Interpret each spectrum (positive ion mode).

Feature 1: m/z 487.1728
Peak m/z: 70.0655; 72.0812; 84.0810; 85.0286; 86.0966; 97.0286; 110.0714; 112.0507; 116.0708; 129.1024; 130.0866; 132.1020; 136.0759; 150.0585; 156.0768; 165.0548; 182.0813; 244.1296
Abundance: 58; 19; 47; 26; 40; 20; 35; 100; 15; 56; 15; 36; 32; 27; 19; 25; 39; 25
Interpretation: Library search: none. No formula scored well. Small ions: 116.0708 C5H10NO2+, 86.0966 C5H12N+, 85.0286 C4H5O2+, 84.0810 C5H10N+, 72.0812 C4H10N+, 70.0655 C4H8N+. Retention time: 22 s.

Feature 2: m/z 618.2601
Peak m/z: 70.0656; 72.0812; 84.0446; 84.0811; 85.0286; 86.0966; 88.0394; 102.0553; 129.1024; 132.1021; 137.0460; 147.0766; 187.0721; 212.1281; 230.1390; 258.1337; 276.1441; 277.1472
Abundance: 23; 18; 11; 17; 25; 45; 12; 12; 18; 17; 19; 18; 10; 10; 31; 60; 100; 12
ion: C4H8N+; C4H10N+; C4H6NO+; C5H10N+; C4H5O2+; C5H12N+; C3H6NO2+; C4H8NO2+; -; C6H14NO2+; -; -; -; C11H18NO3+; C11H20NO4+; C12H20NO5+; C12H22NO6+; -
Interpretation: Composition C24H44NO17+; not identified further. This scan alone may not settle the call. Retention time: 28 s.

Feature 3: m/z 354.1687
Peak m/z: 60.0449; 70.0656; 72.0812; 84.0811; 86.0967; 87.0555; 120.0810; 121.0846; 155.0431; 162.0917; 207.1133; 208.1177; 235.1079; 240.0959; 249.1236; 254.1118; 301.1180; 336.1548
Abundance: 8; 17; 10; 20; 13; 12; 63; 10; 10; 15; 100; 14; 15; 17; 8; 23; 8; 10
ion: C2H6NO+; C4H8N+; C4H10N+; C5H10N+; C5H12N+; C3H7N2O+; -; -; -; C10H12NO+ loss of C6H12N2O5; C11H15N2O2+ loss of C5H9NO4; -; C12H15N2O3+ loss of C4H9NO3; -; C13H17N2O3+ loss of C3H7NO3; -; C16H17N2O4+ loss of 2 H2O + NH3; C16H22N3O5+ loss of H2O
Interpretation: [M+H]+ of C16H23N3O6; a weak lead is Ser-Phe-Thr, CC(O)C(NC(=O)C(Cc1ccccc1)NC(=O)C(N)CO)C(=O)O or something close to it. Retention time: 59 s.
Ranked candidates for C16H23N3O6 [M+H]+: Ser-Phe-Thr, CC(O)C(NC(=O)C(Cc1ccccc1)NC(=O)C(N)CO)C(=O)O: 52% | Phe-Ser-Thr, CC(O)C(NC(=O)C(CO)NC(=O)C(N)Cc1ccccc1)C(=O)O: 4% | something else: 44%

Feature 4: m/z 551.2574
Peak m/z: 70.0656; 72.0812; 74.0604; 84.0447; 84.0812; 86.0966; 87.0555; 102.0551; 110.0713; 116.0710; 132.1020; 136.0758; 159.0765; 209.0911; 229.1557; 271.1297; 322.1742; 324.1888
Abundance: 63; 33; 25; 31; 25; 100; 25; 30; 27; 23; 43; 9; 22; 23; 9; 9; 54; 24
ion: C4H8N+; C4H10N+; C3H8NO+; C4H6NO+; C5H10N+; C5H12N+; C3H7N2O+; C4H8NO2+; C5H8N3+; C5H10NO2+; C6H14NO2+; C8H10NO+; C6H11N2O3+; -; C11H21N2O3+; -; C11H24N5O6+; C11H26N5O6+
Interpretation: Tentative composition C28H35N6O6+. This ion alone may not settle the call. Retention time: 71 s.

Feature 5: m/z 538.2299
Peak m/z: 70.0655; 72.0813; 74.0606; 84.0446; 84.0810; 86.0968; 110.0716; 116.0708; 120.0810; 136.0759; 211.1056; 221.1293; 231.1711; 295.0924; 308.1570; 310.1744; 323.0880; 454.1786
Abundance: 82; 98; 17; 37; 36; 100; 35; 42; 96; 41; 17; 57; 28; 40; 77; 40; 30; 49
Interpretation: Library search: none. No formula scored well. Small ions: 116.0708 C5H10NO2+, 86.0968 C5H12N+, 84.0810 C5H10N+, 84.0446 C4H6NO+, 74.0606 C3H8NO+, 72.0813 C4H10N+, 70.0655 C4H8N+. Retention time: 75 s.

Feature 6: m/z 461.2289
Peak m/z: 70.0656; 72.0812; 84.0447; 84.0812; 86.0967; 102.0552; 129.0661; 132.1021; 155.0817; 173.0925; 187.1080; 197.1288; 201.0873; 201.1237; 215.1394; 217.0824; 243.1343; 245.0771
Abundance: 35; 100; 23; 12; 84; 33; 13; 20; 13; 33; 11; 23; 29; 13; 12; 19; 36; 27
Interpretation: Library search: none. Tentative formulas, best first: C24H33N2O7+ (100% of fragment height). Small ions: 102.0552 C4H8NO2+, 86.0967 C5H12N+, 84.0812 C5H10N+, 84.0447 C4H6NO+, 72.0812 C4H10N+, 70.0656 C4H8N+. Retention time: 91 s.

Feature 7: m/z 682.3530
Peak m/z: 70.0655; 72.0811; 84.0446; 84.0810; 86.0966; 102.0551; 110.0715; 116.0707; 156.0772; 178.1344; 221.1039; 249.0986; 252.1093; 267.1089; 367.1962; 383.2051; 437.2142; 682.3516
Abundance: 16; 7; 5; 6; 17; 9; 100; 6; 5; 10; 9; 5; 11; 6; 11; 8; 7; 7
ion: C4H8N+; C4H10N+; C4H6NO+; C5H10N+; C5H12N+; C4H8NO2+; C5H8N3+; C5H10NO2+; C6H10N3O2+; C10H16N3+; C10H13N4O2+; -; -; -; -; -; -; C29H48N9O10+ precursor
Interpretation: C29H48N9O10+; most likely C29H47N9O10 as [M+H]+. No structure assigned. Retention time: 102 s.

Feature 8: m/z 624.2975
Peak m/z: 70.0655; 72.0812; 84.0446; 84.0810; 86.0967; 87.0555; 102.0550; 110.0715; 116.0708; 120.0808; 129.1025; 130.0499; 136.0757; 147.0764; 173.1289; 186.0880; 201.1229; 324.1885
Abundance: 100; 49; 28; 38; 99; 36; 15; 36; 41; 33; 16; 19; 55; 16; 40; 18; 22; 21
ion: C4H8N+; C4H10N+; C4H6NO+; C5H10N+; C5H12N+; C3H7N2O+; C4H8NO2+; C5H8N3+; C5H10NO2+; -; C6H13N2O+; C5H8NO3+; C8H10NO+; C5H11N2O3+; C8H17N2O2+; -; C9H17N2O3+; -
Interpretation: Tentative composition C25H43N7NaO10+. This ion alone may not settle the call. Retention time: 115 s.

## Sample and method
Species: Mus musculus
Instrument: Q Exactive
Run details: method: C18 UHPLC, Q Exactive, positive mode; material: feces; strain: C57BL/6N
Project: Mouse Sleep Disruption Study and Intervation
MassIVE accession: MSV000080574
